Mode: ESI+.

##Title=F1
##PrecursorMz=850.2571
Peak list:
223.0452  223 (C7H11O8+); 284.9966  150 (C6H7NO12+•); 299.0497  388; 355.0601  999; 356.0608  395;
357.0579  221; 359.0181  347; 371.0908  337 (C23H15O5+); 372.0923  119; 429.0814  260 (C21H17O10+)
//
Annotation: Tentative composition C42H44NO18+. Another ion of the same compound would help confirm this. Retention 7.6 min.

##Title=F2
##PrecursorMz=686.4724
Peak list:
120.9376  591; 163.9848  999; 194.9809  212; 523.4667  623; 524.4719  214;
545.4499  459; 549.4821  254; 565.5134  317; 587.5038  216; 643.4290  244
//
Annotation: Tentative composition C35H70NNaO8P+. Another ion of the same compound would help confirm this. Retention 7.0 min.

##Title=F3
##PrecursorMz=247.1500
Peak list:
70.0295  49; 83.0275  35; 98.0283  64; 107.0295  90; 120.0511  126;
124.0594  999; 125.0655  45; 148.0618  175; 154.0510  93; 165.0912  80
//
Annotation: Not annotated. Retention 6.4 min.

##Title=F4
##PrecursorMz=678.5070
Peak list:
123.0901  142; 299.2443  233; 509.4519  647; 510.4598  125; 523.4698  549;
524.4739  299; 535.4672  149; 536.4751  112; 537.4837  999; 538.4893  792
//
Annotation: Ion formula C36H73NO8P+; adduct and structure open. Retention 7.0 min.

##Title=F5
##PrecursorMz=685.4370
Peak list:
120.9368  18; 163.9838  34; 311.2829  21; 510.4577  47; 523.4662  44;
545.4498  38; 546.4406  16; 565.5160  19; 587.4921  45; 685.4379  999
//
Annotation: Ion formula C42H63NaO4P+; adduct and structure open. Another ion of the same compound would help confirm this. Retention 7.3 min.

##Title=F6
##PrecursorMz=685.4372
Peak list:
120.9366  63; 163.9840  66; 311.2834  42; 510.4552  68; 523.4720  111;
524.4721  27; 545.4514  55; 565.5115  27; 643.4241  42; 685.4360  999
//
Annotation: Ion formula C42H63NaO4P+; adduct and structure open. Another ion of the same compound would help confirm this. Retention 7.2 min.

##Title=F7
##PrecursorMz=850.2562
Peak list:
223.0457  210 (C7H11O8+); 284.9956  171 (C6H7NO12+•); 299.0480  352; 355.0602  999; 356.0614  290;
357.0578  194; 359.0184  309; 371.0927  304 (C23H15O5+); 372.0938  120; 429.0829  202 (C21H17O10+)
//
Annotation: Tentative composition C42H44NO18+. Another ion of the same compound would help confirm this. Retention 7.6 min.

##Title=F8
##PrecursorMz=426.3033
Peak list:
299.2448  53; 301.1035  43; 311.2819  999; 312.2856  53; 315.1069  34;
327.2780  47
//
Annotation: Formula candidates: C24H44NO3S+ (score 0.27, explains 48%). Retention 5.9 min.

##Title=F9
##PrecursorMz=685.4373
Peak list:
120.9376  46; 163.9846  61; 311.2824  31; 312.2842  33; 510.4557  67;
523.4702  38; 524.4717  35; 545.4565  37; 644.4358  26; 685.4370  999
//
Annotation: Tentative composition C37H67O7P2+. A better scan would help confirm this. Retention 7.2 min.

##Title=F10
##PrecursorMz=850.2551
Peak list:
223.0442  159 (C7H11O8+); 284.9964  229 (C6H7NO12+•); 299.0500  275; 355.0606  999; 356.0615  318;
357.0588  147; 359.0192  368; 360.0166  124 (C9H12O15+•); 371.0910  223 (C23H15O5+); 429.0805  123 (C21H17O10+)
//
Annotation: Tentative composition C42H44NO18+. Another ion of the same compound would help confirm this. Retention 7.7 min.

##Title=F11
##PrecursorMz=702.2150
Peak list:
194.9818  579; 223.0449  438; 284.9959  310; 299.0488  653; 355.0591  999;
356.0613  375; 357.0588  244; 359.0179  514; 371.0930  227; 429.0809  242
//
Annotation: Formula candidates: C30H35F3N3O13+ (score 0.86, explains 97%). The first would be C30H34F3N3O13 as [M+H]+. If C30H35F3N3O13+: fragment formulas: 429.0809 C21H17O10+, 223.0449 C7H11O8+. Retention 6.9 min.

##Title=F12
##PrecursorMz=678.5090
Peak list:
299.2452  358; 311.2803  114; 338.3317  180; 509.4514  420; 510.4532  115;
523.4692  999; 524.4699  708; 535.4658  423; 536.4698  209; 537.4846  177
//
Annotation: Ion formula C36H73NO8P+; adduct and structure open. Retention 6.8 min.

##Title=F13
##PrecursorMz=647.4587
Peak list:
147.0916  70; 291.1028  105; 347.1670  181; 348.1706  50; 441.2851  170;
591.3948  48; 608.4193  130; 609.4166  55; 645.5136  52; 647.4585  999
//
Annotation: Mass differences fit C4H8 to 591.3948. Fragments with one fitting formula: 147.0916 C9H11N2+. Retention 7.8 min.

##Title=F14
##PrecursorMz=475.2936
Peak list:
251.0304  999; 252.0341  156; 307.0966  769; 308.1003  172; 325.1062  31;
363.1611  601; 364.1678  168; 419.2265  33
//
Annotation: Tentative composition C26H35N8O+. Another ion of the same compound would help confirm this. Much of the strong signal is not assigned to this ion. Retention 5.7 min.

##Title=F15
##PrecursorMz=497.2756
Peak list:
441.2124  340 (C23H29N4O5+); 442.2210  52 (C23H30N4O5+•); 443.2198  67; 497.2749  999 (precursor)
//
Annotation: Tentative composition C27H37N4O5+. A better scan would help confirm this. Retention 5.9 min.

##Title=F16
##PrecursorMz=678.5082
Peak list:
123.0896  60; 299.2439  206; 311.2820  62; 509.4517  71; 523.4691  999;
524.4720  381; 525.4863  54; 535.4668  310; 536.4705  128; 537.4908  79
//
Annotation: Ion formula C36H73NO8P+; adduct and structure open. A better scan would help confirm this. Retention 6.6 min.

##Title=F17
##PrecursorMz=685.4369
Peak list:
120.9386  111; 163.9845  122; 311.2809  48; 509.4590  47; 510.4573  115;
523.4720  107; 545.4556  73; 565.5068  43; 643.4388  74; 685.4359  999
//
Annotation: Ion formula C42H63NaO4P+; adduct and structure open. Another ion of the same compound would help confirm this. Retention 7.1 min.

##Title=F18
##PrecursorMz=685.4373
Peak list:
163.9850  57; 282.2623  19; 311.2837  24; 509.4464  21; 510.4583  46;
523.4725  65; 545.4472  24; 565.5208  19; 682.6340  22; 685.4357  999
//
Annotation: Tentative composition C37H67O7P2+. A better scan would help confirm this. Retention 7.2 min.

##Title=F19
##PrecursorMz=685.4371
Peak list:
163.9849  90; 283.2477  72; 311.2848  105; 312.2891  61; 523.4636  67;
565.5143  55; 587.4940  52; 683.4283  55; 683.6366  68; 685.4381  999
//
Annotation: Ion formula C42H63NaO4P+; adduct and structure open. Another ion of the same compound would help confirm this. Retention 8.0 min.

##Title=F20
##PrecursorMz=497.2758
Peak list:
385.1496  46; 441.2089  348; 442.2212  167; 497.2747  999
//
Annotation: Tentative composition C27H37N4O5+. A better scan would help confirm this. Retention 5.8 min.

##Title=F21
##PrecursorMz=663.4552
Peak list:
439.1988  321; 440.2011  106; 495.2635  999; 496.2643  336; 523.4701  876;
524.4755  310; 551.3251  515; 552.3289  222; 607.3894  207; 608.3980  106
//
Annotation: [M+H]+ of C42H63O4P; best candidate, uncertain: Tris(2,4-di-tert-butylphenyl)phosphate, CC(C)(C)c1ccc(OP(=O)(Oc2ccc(C(C)(C)C)cc2C(C)(C)C)Oc2ccc(C(C)(C)C)cc2C(C)(C)C)c(C(C)(C)C)c1. Much of the strong signal is not assigned to this ion. Retention 7.3 min.

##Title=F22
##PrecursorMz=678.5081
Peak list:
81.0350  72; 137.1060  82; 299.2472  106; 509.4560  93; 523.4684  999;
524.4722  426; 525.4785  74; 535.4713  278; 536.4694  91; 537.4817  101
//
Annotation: Ion formula C36H73NO8P+; adduct and structure open. Retention 6.7 min.

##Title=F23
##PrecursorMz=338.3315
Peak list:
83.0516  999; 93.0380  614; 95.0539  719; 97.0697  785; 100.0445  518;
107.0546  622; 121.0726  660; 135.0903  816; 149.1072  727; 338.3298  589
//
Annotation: Not annotated. Retention 6.8 min.

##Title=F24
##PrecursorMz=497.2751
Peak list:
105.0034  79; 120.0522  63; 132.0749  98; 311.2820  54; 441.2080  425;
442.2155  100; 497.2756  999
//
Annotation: Tentative composition C27H37N4O5+. A better scan would help confirm this. Retention 5.8 min.

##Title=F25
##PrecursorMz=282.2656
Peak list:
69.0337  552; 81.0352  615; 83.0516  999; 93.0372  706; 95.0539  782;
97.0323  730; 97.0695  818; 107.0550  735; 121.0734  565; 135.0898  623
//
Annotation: Fragments with one fitting formula: 69.0337 C4H5O+. Retention 6.0 min.

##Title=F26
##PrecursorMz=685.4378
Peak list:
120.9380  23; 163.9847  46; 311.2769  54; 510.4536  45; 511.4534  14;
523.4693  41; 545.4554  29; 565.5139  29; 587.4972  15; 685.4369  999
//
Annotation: Ion formula C42H63NaO4P+; adduct and structure open. Another ion of the same compound would help confirm this. Retention 7.3 min.

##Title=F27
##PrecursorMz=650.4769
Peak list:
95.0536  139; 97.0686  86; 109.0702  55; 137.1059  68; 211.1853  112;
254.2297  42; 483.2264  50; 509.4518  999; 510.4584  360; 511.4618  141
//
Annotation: Ion formula C34H69NO8P+; adduct and structure open. A better scan would help confirm this. Retention 6.1 min.

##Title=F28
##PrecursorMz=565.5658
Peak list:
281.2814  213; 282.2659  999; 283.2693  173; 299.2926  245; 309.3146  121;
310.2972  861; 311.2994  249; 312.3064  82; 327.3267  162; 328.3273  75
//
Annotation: Formula candidates: C36H73N2O2+ (score 0.09, explains 44%). Retention 7.7 min.

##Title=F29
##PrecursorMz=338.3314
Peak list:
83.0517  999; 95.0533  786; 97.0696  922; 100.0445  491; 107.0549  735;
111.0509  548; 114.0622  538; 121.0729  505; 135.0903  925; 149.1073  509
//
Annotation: No annotation. Retention 6.8 min.

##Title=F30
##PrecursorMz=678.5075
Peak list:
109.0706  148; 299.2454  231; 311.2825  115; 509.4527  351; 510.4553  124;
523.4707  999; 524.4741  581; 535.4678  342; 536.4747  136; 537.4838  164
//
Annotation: Ion C36H73NO8P+, likely [M+H]+ of C36H72NO8P; structure open. Retention 6.9 min.

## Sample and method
Study organism: Skin microbe isolates
Instrument: impact HD
Preparation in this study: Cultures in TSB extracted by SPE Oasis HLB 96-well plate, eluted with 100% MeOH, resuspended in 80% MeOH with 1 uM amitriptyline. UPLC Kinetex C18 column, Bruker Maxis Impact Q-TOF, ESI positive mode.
Extract: SPE HLB, 100% MeOH elution
Setting: human skin isolate
Material: culture extract of skin isolate
Medium: TSB
Study: Human Skin Microbiome Isolates
